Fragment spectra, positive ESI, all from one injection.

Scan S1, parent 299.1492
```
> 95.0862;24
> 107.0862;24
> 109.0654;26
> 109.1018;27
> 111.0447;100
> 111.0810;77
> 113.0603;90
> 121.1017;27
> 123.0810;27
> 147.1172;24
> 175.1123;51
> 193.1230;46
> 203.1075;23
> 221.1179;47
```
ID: Likely formula C15H22O6 ([M+H]+, ion C15H23O6+). Retention time: 823 s.
Peaks: m/z 95.0862 C7H11+; m/z 107.0862 C8H11+; m/z 109.0654 C7H9O+; m/z 109.1018 C8H13+; m/z 111.0447 C6H7O2+; m/z 111.0810 C7H11O+; m/z 113.0603 C6H9O2+; m/z 121.1017 C9H13+; m/z 123.0810 C8H11O+; m/z 147.1172 C11H15+; m/z 175.1123 C12H15O+; m/z 193.1230 C12H17O2+; m/z 203.1075 C13H15O2+ loss of C2H8O4; m/z 221.1179 C13H17O3+ loss of C2H6O3

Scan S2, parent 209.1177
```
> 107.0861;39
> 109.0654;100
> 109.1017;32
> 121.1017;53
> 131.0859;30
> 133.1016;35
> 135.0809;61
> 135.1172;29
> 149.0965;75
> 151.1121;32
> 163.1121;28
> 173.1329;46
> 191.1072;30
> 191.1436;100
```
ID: Composition C12H17O3+; not identified further. Retention time: 824 s.
Peaks: m/z 107.0861 C8H11+; m/z 109.0654 C7H9O+; m/z 109.1017 C8H13+; m/z 121.1017 C9H13+ loss of C3H4O3; m/z 131.0859 C10H11+ loss of C2H6O3; m/z 133.1016 C10H13+ loss of C2H4O3; m/z 135.0809 C9H11O+ loss of C3H6O2; m/z 135.1172 C10H15+ loss of C2H2O3; m/z 149.0965 C10H13O+ loss of C2H4O2; m/z 151.1121 C10H15O+ loss of C2H2O2; m/z 163.1121 C11H15O+ loss of CH2O2; m/z 191.1072 C12H15O2+ loss of H2O

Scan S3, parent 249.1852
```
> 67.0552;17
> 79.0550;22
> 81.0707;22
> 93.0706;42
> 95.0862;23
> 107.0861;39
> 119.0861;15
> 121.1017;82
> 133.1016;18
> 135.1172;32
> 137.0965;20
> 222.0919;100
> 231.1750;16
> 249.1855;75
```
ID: Composition C16H25O2+; not identified further. Retention time: 825 s.
Peaks: m/z 67.0552 C5H7+; m/z 79.0550 C6H7+; m/z 81.0707 C6H9+; m/z 93.0706 C7H9+; m/z 95.0862 C7H11+; m/z 107.0861 C8H11+; m/z 119.0861 C9H11+; m/z 121.1017 C9H13+; m/z 133.1016 C10H13+; m/z 135.1172 C10H15+; m/z 137.0965 C9H13O+; m/z 231.1750 C16H23O+ loss of H2O; m/z 249.1855 C16H25O2+ (precursor)

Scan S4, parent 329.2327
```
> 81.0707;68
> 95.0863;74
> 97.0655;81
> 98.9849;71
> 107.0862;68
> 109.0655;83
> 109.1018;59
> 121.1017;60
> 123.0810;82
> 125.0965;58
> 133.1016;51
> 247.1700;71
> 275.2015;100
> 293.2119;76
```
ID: Best ion formula, uncertain: C18H33O5+. Retention time: 826 s.
Peaks: m/z 81.0707 C6H9+; m/z 95.0863 C7H11+; m/z 97.0655 C6H9O+; m/z 107.0862 C8H11+; m/z 109.0655 C7H9O+; m/z 109.1018 C8H13+; m/z 121.1017 C9H13+; m/z 123.0810 C8H11O+; m/z 125.0965 C8H13O+; m/z 133.1016 C10H13+; m/z 247.1700 C16H23O2+ loss of C2H10O3; m/z 275.2015 C18H27O2+ loss of 3 H2O; m/z 293.2119 C18H29O3+ loss of 2 H2O

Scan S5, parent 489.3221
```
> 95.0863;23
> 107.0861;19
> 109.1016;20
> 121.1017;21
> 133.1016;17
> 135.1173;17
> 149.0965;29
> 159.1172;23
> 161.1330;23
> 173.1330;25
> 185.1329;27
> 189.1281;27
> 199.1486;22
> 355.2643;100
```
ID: Best ion formula, uncertain: C29H45O6+. Retention time: 827 s.
Peaks: m/z 95.0863 C7H11+; m/z 107.0861 C8H11+; m/z 109.1016 C8H13+; m/z 121.1017 C9H13+; m/z 133.1016 C10H13+; m/z 135.1173 C10H15+; m/z 149.0965 C10H13O+; m/z 159.1172 C12H15+; m/z 161.1330 C12H17+; m/z 173.1330 C13H17+; m/z 185.1329 C14H17+; m/z 189.1281 C13H17O+; m/z 199.1486 C15H19+; m/z 355.2643 C24H35O2+
Candidates for C29H44O6 [M+H]+, with the chance of each: CC1(C)CCC2(C(=O)O)CCC3=C(CCC4C3(C)CCC3C4(C)CC(O)C(O)C3(C)C(=O)O)C2C1 (11%); not listed (89%)

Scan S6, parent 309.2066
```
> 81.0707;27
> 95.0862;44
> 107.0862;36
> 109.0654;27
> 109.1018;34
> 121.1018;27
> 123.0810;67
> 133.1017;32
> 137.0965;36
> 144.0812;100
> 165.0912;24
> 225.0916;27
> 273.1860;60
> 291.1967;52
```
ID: Composition C18H29O4+; not identified further. Retention time: 828 s.
Peaks: m/z 81.0707 C6H9+; m/z 95.0862 C7H11+; m/z 107.0862 C8H11+; m/z 109.0654 C7H9O+; m/z 109.1018 C8H13+; m/z 121.1018 C9H13+; m/z 123.0810 C8H11O+; m/z 133.1017 C10H13+; m/z 137.0965 C9H13O+; m/z 165.0912 C10H13O2+; m/z 273.1860 C18H25O2+ loss of 2 H2O; m/z 291.1967 C18H27O3+ loss of H2O

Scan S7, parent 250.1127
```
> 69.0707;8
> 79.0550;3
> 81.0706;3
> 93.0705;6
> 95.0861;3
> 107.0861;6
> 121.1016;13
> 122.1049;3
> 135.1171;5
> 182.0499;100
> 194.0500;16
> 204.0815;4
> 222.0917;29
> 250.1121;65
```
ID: [M+H]+ of C11H15N5S; a weak lead is N-(3-methylbut-2-enyl)-2-methylsulfanyl-7H-purin-6-amine, CSc1nc(NCC=C(C)C)c2[nH]cnc2n1 or something close to it. Retention time: 828 s.
Peaks: m/z 69.0707 C5H9+; m/z 93.0705 C7H9+; m/z 107.0861 C8H11+; m/z 182.0499 C6H8N5S+ loss of C5H8; m/z 194.0500 C7H8N5S+ loss of C4H8; m/z 250.1121 C11H16N5S+ (precursor)
Candidates for C11H15N5S [M+H]+, with the chance of each: N-(3-methylbut-2-enyl)-2-methylsulfanyl-7H-purin-6-amine, CSc1nc(NCC=C(C)C)c2[nH]cnc2n1 (41%); not listed (59%)

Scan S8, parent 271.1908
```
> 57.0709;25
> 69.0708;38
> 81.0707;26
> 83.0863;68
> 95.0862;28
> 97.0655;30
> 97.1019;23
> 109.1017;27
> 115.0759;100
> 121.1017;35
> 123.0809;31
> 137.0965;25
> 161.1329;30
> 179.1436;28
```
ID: Likely formula C15H26O4 ([M+H]+, ion C15H27O4+). Retention time: 828 s.
Peaks: m/z 57.0709 C4H9+; m/z 69.0708 C5H9+; m/z 81.0707 C6H9+; m/z 83.0863 C6H11+; m/z 95.0862 C7H11+; m/z 97.0655 C6H9O+; m/z 97.1019 C7H13+; m/z 109.1017 C8H13+; m/z 115.0759 C6H11O2+; m/z 121.1017 C9H13+; m/z 123.0809 C8H11O+; m/z 137.0965 C9H13O+; m/z 161.1329 C12H17+; m/z 179.1436 C12H19O+ loss of C3H8O3

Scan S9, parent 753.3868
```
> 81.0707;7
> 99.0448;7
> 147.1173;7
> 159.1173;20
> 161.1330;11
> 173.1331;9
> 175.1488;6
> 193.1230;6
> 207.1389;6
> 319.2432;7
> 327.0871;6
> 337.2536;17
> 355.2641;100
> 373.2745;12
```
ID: Candidate ion formulas, none certain: C42H57O12+ (100% of fragment height). If right, neutral C42H56O12, [M+H]+. Under C42H57O12+: peaks explained: 373.2745 C24H37O3+, 355.2641 C24H35O2+, 337.2536 C24H33O+, 327.0871 C18H15O6+, 319.2432 C24H31+, 207.1389 C13H19O2+, 193.1230 C12H17O2+, 175.1488 C13H19+, 173.1331 C13H17+, 161.1330 C12H17+, 159.1173 C12H15+, 147.1173 C11H15+, 99.0448 C5H7O2+, 81.0707 C6H9+. Retention time: 830 s.

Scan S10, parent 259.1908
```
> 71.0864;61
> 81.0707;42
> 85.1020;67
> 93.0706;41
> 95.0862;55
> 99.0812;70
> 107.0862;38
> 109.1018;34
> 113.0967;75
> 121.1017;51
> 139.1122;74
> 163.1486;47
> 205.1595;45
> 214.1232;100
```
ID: Composition C14H27O4+; not identified further. Retention time: 830 s.
Peaks: m/z 71.0864 C5H11+; m/z 81.0707 C6H9+; m/z 85.1020 C6H13+; m/z 93.0706 C7H9+; m/z 95.0862 C7H11+; m/z 99.0812 C6H11O+; m/z 107.0862 C8H11+; m/z 109.1018 C8H13+; m/z 113.0967 C7H13O+; m/z 121.1017 C9H13+; m/z 139.1122 C9H15O+; m/z 163.1486 C12H19+ loss of C2H8O4; m/z 205.1595 C14H21O+ loss of 3 H2O

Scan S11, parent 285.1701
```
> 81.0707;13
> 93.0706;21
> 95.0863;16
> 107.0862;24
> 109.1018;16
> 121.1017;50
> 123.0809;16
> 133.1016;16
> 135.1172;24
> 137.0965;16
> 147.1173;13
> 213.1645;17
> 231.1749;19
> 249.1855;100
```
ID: Best ion formula, uncertain: C15H25O5+. Retention time: 830 s.
Peaks: m/z 81.0707 C6H9+; m/z 93.0706 C7H9+; m/z 95.0863 C7H11+; m/z 107.0862 C8H11+; m/z 109.1018 C8H13+; m/z 121.1017 C9H13+; m/z 123.0809 C8H11O+; m/z 133.1016 C10H13+; m/z 135.1172 C10H15+; m/z 137.0965 C9H13O+; m/z 147.1173 C11H15+

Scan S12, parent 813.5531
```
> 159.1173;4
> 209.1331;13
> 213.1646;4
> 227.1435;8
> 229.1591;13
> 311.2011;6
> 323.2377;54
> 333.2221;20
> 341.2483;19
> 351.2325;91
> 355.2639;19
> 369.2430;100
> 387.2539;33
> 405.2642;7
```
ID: Best ion formula, uncertain: C48H77O10+. Retention time: 831 s.
Peaks: m/z 159.1173 C12H15+; m/z 209.1331 C16H17+; m/z 213.1646 C16H21+; m/z 227.1435 C16H19O+; m/z 229.1591 C16H21O+; m/z 311.2011 C21H27O2+; m/z 323.2377 C23H31O+; m/z 333.2221 C24H29O+; m/z 341.2483 C23H33O2+; m/z 351.2325 C24H31O2+; m/z 355.2639 C24H35O2+; m/z 369.2430 C24H33O3+; m/z 387.2539 C24H35O4+; m/z 405.2642 C24H37O5+

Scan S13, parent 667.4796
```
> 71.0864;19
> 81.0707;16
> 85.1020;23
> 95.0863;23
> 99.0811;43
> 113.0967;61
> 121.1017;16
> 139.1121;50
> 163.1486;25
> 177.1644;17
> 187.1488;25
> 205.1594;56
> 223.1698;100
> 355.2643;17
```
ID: Best ion formula, uncertain: C38H67O9+. Another ion of the same compound would help confirm this. Retention time: 831 s.
Peaks: m/z 71.0864 C5H11+; m/z 81.0707 C6H9+; m/z 85.1020 C6H13+; m/z 95.0863 C7H11+; m/z 99.0811 C6H11O+; m/z 113.0967 C7H13O+; m/z 121.1017 C9H13+; m/z 139.1121 C9H15O+; m/z 163.1486 C12H19+; m/z 177.1644 C13H21+; m/z 187.1488 C14H19+; m/z 205.1594 C14H21O+; m/z 223.1698 C14H23O2+; m/z 355.2643 C24H35O2+

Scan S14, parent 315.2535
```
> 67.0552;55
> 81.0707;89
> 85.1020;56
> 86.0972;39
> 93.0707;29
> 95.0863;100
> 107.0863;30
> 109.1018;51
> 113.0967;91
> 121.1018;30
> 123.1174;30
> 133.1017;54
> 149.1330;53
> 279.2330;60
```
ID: Neutral losses: 2 H2O to 279.2330. Small ions: 123.1174 C9H15+, 113.0967 C7H13O+, 109.1018 C8H13+, 107.0863 C8H11+, 95.0863 C7H11+, 93.0707 C7H9+, 86.0972 C5H12N+, 85.1020 C6H13+, 81.0707 C6H9+, 67.0552 C5H7+. Often a marker: 86.0972 (leucine or isoleucine immonium); isomers are possible. Retention time: 831 s.

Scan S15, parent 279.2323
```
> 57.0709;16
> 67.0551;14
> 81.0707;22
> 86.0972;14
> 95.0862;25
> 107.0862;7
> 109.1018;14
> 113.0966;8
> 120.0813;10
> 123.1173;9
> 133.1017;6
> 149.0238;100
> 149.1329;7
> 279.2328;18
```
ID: Small ions: 149.1329 C11H17+, 133.1017 C10H13+, 123.1173 C9H15+, 113.0966 C7H13O+, 109.1018 C8H13+, 107.0862 C8H11+, 95.0862 C7H11+, 86.0972 C5H12N+, 81.0707 C6H9+, 67.0551 C5H7+, 57.0709 C4H9+. Retention time: 832 s.

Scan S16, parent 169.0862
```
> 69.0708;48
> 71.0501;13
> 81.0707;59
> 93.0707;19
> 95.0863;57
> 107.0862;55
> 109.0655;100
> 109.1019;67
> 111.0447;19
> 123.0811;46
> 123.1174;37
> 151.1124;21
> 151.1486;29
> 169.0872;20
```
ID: Composition C9H13O3+; not identified further. A better scan would help confirm this. Retention time: 832 s.
Peaks: m/z 69.0708 C5H9+; m/z 71.0501 C4H7O+ loss of C5H6O2; m/z 81.0707 C6H9+ loss of C3H4O3; m/z 93.0707 C7H9+ loss of C2H4O3; m/z 95.0863 C7H11+ loss of C2H2O3; m/z 107.0862 C8H11+ loss of CH2O3; m/z 109.0655 C7H9O+ loss of C2H4O2; m/z 111.0447 C6H7O2+ loss of C3H6O; m/z 123.0811 C8H11O+ loss of CH2O2; m/z 169.0872 C9H13O3+ (precursor)

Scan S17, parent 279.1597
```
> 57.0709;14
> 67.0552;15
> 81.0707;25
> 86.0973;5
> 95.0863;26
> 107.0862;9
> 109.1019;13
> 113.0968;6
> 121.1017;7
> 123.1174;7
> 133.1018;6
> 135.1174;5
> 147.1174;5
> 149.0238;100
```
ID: [M+H]+ of C16H22O4; a weak lead is Dibutyl phthalate, CCCCOC(=O)c1ccccc1C(=O)OCCCC or something close to it. Retention time: 832 s.
Peaks: m/z 57.0709 C4H9+; m/z 67.0552 C5H7+; m/z 81.0707 C6H9+; m/z 95.0863 C7H11+; m/z 107.0862 C8H11+; m/z 109.1019 C8H13+; m/z 113.0968 C7H13O+; m/z 121.1017 C9H13+; m/z 123.1174 C9H15+; m/z 133.1018 C10H13+; m/z 135.1174 C10H15+; m/z 147.1174 C11H15+; m/z 149.0238 C8H5O3+
Candidates for C16H22O4 [M+H]+, with the chance of each: Dibutyl phthalate, CCCCOC(=O)c1ccccc1C(=O)OCCCC (65%); Diisobutyl phthalate, CC(C)COC(=O)c1ccccc1C(=O)OCC(C)C (6%); not listed (29%)

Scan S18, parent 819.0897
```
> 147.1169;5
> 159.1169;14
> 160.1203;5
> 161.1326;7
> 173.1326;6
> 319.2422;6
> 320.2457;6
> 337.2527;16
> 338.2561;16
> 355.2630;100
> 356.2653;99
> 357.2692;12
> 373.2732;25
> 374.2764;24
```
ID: Small ions: 173.1326 C13H17+, 161.1326 C12H17+, 159.1169 C12H15+. Retention time: 833 s.

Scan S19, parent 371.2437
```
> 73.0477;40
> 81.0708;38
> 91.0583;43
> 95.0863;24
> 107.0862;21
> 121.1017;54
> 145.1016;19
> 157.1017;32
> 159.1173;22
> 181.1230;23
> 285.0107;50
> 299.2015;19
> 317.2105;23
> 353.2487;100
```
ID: Likely formula C20H34O6 ([M+H]+, ion C20H35O6+). Retention time: 835 s.
Peaks: m/z 81.0708 C6H9+; m/z 95.0863 C7H11+; m/z 107.0862 C8H11+; m/z 121.1017 C9H13+; m/z 145.1016 C11H13+; m/z 157.1017 C12H13+; m/z 159.1173 C12H15+; m/z 181.1230 C11H17O2+; m/z 299.2015 C20H27O2+ loss of H8O4

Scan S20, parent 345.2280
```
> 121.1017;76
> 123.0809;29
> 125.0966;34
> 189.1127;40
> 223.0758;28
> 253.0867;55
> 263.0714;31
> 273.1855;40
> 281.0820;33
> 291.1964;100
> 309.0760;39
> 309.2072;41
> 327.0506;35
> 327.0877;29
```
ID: Likely formula C18H32O6 ([M+H]+, ion C18H33O6+). Retention time: 836 s.
Peaks: m/z 121.1017 C9H13+; m/z 123.0809 C8H11O+; m/z 125.0966 C8H13O+; m/z 189.1127 C9H17O4+; m/z 273.1855 C18H25O2+ loss of H8O4; m/z 291.1964 C18H27O3+ loss of 3 H2O; m/z 309.2072 C18H29O4+ loss of 2 H2O
Candidates for C18H32O6 [M+H]+, with the chance of each: delta14-9-PhytoF, CCC(O)C=CC(O)C1CC(O)C(CCCCCCCC(=O)O)O1 (19%); FA 18:2+4O, CCC(O)C1CC(O)C(C=CC(O)CCCCCCCC(=O)O)O1 (14%); delta14-10-PhytoF, CCC(O)C=CC1OC(C(O)CCCCCCCC(=O)O)CC1O (13%); not listed (54%)

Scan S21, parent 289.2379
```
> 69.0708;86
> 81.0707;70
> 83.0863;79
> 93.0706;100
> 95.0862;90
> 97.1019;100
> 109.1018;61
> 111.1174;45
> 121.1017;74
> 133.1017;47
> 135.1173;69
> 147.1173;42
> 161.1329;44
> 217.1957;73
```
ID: Likely formula C16H32O4 ([M+H]+, ion C16H33O4+). Retention time: 839 s.
Peaks: m/z 69.0708 C5H9+; m/z 81.0707 C6H9+; m/z 83.0863 C6H11+; m/z 93.0706 C7H9+; m/z 95.0862 C7H11+; m/z 97.1019 C7H13+; m/z 109.1018 C8H13+; m/z 111.1174 C8H15+; m/z 121.1017 C9H13+; m/z 133.1017 C10H13+; m/z 135.1173 C10H15+; m/z 147.1173 C11H15+; m/z 217.1957 C16H25+ loss of H8O4
Candidates for C16H32O4 [M+H]+, with the chance of each: 10,16-dihydroxyhexadecanoic acid, O=C(O)CCCCCCCCC(O)CCCCCCO (13%); 9,16-dihydroxy-palmitic acid, O=C(O)CCCCCCCC(O)CCCCCCCO (5%); 11,16-dihydroxyhexadecanoic acid, O=C(O)CCCCCCCCCC(O)CCCCCO (3%); not listed (79%)

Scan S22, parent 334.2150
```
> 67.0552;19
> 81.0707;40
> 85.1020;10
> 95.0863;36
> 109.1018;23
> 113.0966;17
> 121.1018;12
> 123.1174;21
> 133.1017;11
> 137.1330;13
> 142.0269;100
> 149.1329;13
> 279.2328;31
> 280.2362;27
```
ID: Small ions: 149.1329 C11H17+, 137.1330 C10H17+, 133.1017 C10H13+, 123.1174 C9H15+, 121.1018 C9H13+, 113.0966 C7H13O+, 109.1018 C8H13+, 95.0863 C7H11+, 85.1020 C6H13+, 81.0707 C6H9+, 67.0552 C5H7+. Candidate ion formulas, none certain: C16H33NO4P+ (87% of fragment height). Retention time: 839 s.

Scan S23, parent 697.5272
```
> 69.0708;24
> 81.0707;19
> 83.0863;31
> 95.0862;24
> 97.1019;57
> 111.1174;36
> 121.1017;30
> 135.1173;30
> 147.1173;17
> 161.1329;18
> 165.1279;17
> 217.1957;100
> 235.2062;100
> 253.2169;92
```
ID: Candidate ion formulas, none certain: C40H73O9+ (100% of fragment height). If right, neutral C40H72O9, [M+H]+. Under C40H73O9+: fragment formulas: 253.2169 C16H29O2+, 235.2062 C16H27O+, 217.1957 C16H25+, 165.1279 C11H17O+, 161.1329 C12H17+, 147.1173 C11H15+, 135.1173 C10H15+, 121.1017 C9H13+, 111.1174 C8H15+, 97.1019 C7H13+, 95.0862 C7H11+, 83.0863 C6H11+, 81.0707 C6H9+, 69.0708 C5H9+. Retention time: 840 s.

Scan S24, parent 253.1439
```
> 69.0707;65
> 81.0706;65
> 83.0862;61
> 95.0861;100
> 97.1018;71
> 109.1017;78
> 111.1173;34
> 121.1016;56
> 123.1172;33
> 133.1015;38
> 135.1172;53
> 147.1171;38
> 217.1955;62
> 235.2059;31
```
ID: Best ion formula, uncertain: C14H21O4+. Retention time: 840 s.
Peaks: m/z 69.0707 C5H9+; m/z 81.0706 C6H9+; m/z 83.0862 C6H11+; m/z 95.0861 C7H11+; m/z 97.1018 C7H13+; m/z 109.1017 C8H13+; m/z 111.1173 C8H15+; m/z 121.1016 C9H13+; m/z 123.1172 C9H15+; m/z 133.1015 C10H13+; m/z 135.1172 C10H15+; m/z 147.1171 C11H15+

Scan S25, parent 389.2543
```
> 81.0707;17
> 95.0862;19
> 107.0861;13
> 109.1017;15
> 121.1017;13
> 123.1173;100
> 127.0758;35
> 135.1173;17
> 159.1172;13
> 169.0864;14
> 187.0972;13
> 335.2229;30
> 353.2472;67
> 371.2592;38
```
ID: Best ion formula, uncertain: C20H37O7+. Retention time: 841 s.
Peaks: m/z 81.0707 C6H9+; m/z 95.0862 C7H11+; m/z 107.0861 C8H11+; m/z 109.1017 C8H13+; m/z 121.1017 C9H13+; m/z 123.1173 C9H15+; m/z 127.0758 C7H11O2+; m/z 135.1173 C10H15+; m/z 159.1172 C12H15+; m/z 169.0864 C9H13O3+; m/z 187.0972 C9H15O4+; m/z 335.2229 C20H31O4+ loss of 3 H2O

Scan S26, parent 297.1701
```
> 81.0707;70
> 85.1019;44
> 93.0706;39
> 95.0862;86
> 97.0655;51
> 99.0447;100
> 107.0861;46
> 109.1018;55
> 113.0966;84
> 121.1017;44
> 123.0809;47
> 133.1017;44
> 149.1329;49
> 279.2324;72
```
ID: Composition C16H25O5+; not identified further. A better scan would help confirm this. Retention time: 843 s.
Peaks: m/z 81.0707 C6H9+; m/z 85.1019 C6H13+; m/z 93.0706 C7H9+; m/z 95.0862 C7H11+; m/z 97.0655 C6H9O+; m/z 99.0447 C5H7O2+; m/z 107.0861 C8H11+; m/z 109.1018 C8H13+; m/z 113.0966 C7H13O+; m/z 121.1017 C9H13+; m/z 123.0809 C8H11O+; m/z 133.1017 C10H13+; m/z 149.1329 C11H17+

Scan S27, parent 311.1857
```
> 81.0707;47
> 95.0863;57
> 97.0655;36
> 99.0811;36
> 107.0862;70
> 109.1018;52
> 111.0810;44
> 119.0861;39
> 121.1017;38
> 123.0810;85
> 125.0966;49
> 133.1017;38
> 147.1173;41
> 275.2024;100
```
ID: Best ion formula, uncertain: C17H27O5+. Retention time: 844 s.
Peaks: m/z 81.0707 C6H9+; m/z 95.0863 C7H11+; m/z 97.0655 C6H9O+; m/z 99.0811 C6H11O+; m/z 107.0862 C8H11+; m/z 109.1018 C8H13+; m/z 111.0810 C7H11O+; m/z 119.0861 C9H11+; m/z 121.1017 C9H13+; m/z 123.0810 C8H11O+; m/z 125.0966 C8H13O+; m/z 133.1017 C10H13+; m/z 147.1173 C11H15+

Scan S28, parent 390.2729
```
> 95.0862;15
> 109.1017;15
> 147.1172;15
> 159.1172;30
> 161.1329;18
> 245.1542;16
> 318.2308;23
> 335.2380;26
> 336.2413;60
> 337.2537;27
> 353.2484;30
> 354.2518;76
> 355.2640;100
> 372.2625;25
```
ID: Composition C24H37O4+; not identified further. The selected precursor is its M+1 isotope peak. Retention time: 845 s.

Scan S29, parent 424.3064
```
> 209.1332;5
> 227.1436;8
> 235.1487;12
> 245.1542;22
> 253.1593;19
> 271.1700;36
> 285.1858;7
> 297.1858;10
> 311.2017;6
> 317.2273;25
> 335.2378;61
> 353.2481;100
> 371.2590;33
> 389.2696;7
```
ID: [M+NH4]+ of C24H38O5; best candidate, uncertain: 7-Ketodeoxycholic acid, CC(CCC(=O)O)C1CCC2C3C(=O)CC4CC(O)CCC4(C)C3CC(O)C12C. Retention time: 846 s.
Peaks: m/z 209.1332 C16H17+; m/z 227.1436 C16H19O+; m/z 311.2017 C21H27O2+; m/z 335.2378 C24H31O+ loss of H11NO4; m/z 353.2481 C24H33O2+ loss of H9NO3; m/z 371.2590 C24H35O3+ loss of 2 H2O + NH3; m/z 389.2696 C24H37O4+ loss of H2O + NH3
Candidates for C24H38O5 [M+NH4]+, with the chance of each: 7-Ketodeoxycholic acid, CC(CCC(=O)O)C1CCC2C3C(=O)CC4CC(O)CCC4(C)C3CC(O)C12C (66%); not listed (34%)

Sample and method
Sample origin: Mus musculus
Instrument: Q-Exactive
Preparation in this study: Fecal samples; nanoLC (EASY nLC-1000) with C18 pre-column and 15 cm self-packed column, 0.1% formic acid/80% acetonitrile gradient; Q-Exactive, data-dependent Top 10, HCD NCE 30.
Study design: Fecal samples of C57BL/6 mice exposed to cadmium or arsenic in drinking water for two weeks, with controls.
Time: 2 weeks exposure
Material: feces
Strain: C57BL/6
Method: nanoLC Q-Exactive positive DDA
Medium: drinking water
Study: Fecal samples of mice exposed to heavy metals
